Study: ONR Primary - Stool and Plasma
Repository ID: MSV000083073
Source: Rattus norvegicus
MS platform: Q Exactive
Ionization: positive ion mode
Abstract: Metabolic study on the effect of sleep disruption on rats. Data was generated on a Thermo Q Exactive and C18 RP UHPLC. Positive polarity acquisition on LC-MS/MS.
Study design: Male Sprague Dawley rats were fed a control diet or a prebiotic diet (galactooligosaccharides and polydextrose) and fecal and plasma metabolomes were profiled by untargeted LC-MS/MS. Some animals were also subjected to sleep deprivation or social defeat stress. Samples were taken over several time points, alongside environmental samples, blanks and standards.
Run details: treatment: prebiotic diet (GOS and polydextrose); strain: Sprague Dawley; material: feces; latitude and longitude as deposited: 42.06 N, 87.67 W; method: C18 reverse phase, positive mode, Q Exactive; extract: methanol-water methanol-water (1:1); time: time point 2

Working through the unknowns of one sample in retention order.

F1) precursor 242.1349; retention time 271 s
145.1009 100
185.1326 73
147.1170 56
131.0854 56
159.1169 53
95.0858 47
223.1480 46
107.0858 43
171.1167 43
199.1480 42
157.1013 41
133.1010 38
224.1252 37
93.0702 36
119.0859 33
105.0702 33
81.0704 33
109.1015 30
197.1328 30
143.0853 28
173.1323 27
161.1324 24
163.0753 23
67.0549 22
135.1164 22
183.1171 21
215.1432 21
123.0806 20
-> Losses from the precursor: H2O to 224.1252.

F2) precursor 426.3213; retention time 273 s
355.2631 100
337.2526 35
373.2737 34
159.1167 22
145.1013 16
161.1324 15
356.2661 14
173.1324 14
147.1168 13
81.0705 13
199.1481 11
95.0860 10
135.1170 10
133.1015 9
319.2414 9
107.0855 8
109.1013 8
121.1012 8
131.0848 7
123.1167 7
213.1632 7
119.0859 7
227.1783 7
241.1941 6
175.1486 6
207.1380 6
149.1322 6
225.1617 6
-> Peaks explained: 373.2737 C24H37O3+, 355.2631 C24H35O2+, 337.2526 C24H33O+, 159.1167 C12H15+. [M+NH4]+ of C24H40O5, probably Muricholic acid, CC(CCC(=O)O)C1CCC2C3C(O)C(O)C4CC(O)CCC4(C)C3CCC12C. Class: Steroids and steroid derivatives.
Structure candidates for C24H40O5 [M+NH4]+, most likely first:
  Muricholic acid, CC(CCC(=O)O)C1CCC2C3C(O)C(O)C4CC(O)CCC4(C)C3CCC12C: 0.72
  CC(CCC(=O)O)C1CCC2C3C(O)CC4CC(O)CCC4(C)C3C(O)CC12C: 0.05
  not listed: 0.23

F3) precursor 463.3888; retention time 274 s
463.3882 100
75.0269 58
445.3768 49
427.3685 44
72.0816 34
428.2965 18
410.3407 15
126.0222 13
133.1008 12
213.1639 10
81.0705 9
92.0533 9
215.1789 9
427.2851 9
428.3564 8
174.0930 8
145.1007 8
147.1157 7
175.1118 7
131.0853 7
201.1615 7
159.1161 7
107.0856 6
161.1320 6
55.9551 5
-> Losses from the precursor: 2 H2O to 427.3685. Composition C28H51N2O3+; not identified further. A better scan would help confirm this.

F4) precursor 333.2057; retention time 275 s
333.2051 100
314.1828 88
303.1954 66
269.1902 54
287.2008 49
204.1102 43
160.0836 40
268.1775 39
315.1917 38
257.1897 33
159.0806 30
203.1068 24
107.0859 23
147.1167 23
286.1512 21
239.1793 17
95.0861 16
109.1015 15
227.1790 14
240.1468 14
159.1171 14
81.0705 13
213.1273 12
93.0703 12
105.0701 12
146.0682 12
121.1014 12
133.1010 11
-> Losses from the precursor: CH2O to 303.1954, CH2O2 to 287.2008, CH2O2 + H2O to 269.1902. Fragment formulas: 303.1954 C19H27O3+, 287.2008 C19H27O2+, 269.1902 C19H25O+, 257.1897 C18H25O+, 203.1068 C13H15O2+, 159.0806 C11H11O+. C20H29O4+; most likely C20H28O4 as [M+H]+. No structure assigned.

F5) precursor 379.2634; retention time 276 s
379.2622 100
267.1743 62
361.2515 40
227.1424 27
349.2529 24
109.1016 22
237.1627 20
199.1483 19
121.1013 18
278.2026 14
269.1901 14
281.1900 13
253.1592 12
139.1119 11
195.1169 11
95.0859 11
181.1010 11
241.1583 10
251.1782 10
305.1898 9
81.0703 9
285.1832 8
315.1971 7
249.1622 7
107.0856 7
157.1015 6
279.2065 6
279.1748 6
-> Losses from the precursor: CH2O to 349.2529. Small ions: 139.1119 C9H15O+, 121.1013 C9H13+, 109.1016 C8H13+.

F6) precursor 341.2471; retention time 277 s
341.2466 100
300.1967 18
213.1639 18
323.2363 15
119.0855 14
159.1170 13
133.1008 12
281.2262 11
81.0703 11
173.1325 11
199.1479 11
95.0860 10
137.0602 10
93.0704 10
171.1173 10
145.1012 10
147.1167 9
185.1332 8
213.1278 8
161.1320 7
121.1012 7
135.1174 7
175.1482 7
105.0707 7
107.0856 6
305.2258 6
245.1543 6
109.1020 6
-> Losses from the precursor: H2O to 323.2363, 2 H2O to 305.2258, C2H4O2 to 281.2262. Main product ions: 323.2363 C23H31O+, 281.2262 C21H29+, 213.1639 C16H21+, 159.1170 C12H15+, 133.1008 C10H13+, 119.0855 C9H11+. C23H33O2+; most likely C23H36O4 as [M+H-2H2O]+. No structure assigned. Class: Steroids and steroid derivatives.
Structure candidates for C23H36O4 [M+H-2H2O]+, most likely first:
  CC(CC(=O)O)C1CCC2C3C=CC4CC(O)CCC4(C)C3CC(O)C12C: 0.08
  CC(CC(=O)O)C1C=CC2C3C(O)CC4CC(O)CCC4(C)C3CCC12C (in silico): 0.03
  not listed: 0.89

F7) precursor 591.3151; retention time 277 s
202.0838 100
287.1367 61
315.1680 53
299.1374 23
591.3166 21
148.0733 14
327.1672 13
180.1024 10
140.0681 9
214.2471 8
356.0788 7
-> Best ion formula, uncertain: C30H48NaO10+. A better scan would help confirm this.

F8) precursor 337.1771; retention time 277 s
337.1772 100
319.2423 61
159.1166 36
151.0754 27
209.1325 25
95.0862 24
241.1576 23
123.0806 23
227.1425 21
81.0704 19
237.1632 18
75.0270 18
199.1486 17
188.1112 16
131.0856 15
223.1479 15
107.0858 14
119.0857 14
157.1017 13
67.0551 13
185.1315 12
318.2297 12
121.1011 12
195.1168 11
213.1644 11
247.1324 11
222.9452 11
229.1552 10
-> C20H26NaO3+; most likely C20H26O3 as [M+Na]+. No structure assigned. A better scan would help confirm this.
Structure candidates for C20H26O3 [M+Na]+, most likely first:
  4-Oxoretinoic acid, CC(C=CC1=C(C)C(=O)CCC1(C)C)=CC=CC(C)=CC(=O)O: 0.29
  CC1CC(=O)CC2=CCC3C4CCC(=O)C4(C)CCC3C21C=O: 0.06
  not listed: 0.65

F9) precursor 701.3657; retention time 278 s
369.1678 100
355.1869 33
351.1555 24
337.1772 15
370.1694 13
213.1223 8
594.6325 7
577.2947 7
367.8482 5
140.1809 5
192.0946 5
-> Peaks explained: 369.1678 C20H26NaO5+, 337.1772 C20H26NaO3+. Best ion formula, uncertain: C40H54NaO9+.

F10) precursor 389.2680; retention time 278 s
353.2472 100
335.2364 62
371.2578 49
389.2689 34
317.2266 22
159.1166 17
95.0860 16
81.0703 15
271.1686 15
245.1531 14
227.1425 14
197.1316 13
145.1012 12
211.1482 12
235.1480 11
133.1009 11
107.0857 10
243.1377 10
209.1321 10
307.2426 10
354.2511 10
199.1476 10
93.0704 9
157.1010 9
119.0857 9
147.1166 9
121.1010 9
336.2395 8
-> Losses from the precursor: H2O to 371.2578, 2 H2O to 353.2472, 3 H2O to 335.2364. Assigned ions: 371.2578 C24H35O3+, 353.2472 C24H33O2+, 335.2364 C24H31O+. [M+H-H2O]+ of C24H38O5, probably 7-Ketodeoxycholic acid, CC(CCC(=O)O)C1CCC2C3C(=O)CC4CC(O)CCC4(C)C3CC(O)C12C. Class: Steroids and steroid derivatives.
Structure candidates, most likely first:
  7-Ketodeoxycholic acid, CC(CCC(=O)O)C1CCC2C3C(=O)CC4CC(O)CCC4(C)C3CC(O)C12C as [M+H-H2O]+: 0.74
  9(11),(5beta)-Cholenic acid-3alpha-ol-12-one, CC(CCC(=O)O)C1CCC2C3CCC4CC(O)CCC4(C)C3=CC(=O)C12C as [M+H]+: 0.04
  not listed: 0.22

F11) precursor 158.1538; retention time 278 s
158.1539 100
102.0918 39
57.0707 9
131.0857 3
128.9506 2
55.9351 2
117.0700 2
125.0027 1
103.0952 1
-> Losses from the precursor: C4H8 to 102.0918. C9H20NO+; most likely C9H19NO as [M+H]+. No structure assigned. A better scan would help confirm this.

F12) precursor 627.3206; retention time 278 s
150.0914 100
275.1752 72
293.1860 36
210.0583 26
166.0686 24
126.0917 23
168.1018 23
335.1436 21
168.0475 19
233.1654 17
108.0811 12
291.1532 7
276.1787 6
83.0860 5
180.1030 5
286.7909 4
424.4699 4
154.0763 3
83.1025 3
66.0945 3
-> Fragment formulas: 293.1860 C16H25N2O3+, 275.1752 C16H23N2O2+, 210.0583 C10H12NO2S+, 150.0914 C9H12NO+. C33H47N4O6S+; most likely C33H46N4O6S as [M+H]+. No structure assigned.

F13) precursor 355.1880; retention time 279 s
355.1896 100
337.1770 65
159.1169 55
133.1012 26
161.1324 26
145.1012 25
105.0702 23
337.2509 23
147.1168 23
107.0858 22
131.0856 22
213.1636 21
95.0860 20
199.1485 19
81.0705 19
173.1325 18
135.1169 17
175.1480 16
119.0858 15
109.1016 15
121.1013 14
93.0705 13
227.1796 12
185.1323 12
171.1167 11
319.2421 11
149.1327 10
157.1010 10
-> Losses from the precursor: H2O to 337.1770. C20H28NaO4+; most likely C20H28O4 as [M+Na]+. No structure assigned.

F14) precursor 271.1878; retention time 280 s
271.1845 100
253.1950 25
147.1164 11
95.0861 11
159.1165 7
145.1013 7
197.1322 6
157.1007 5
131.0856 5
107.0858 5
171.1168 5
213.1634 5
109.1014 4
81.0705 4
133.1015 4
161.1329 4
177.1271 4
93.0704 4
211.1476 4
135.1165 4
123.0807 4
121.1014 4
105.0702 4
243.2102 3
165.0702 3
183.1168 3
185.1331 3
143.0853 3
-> Unknown.

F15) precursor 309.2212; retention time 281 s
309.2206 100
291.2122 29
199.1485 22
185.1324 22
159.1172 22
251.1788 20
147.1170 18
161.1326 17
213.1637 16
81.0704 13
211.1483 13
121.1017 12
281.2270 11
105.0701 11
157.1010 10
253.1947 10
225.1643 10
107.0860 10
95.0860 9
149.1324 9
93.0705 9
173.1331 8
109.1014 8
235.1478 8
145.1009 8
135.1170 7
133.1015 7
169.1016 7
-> Losses from the precursor: H2O to 291.2122, CO to 281.2270. Fragment formulas: 199.1485 C15H19+, 185.1324 C14H17+. Composition C22H29O+; not identified further.
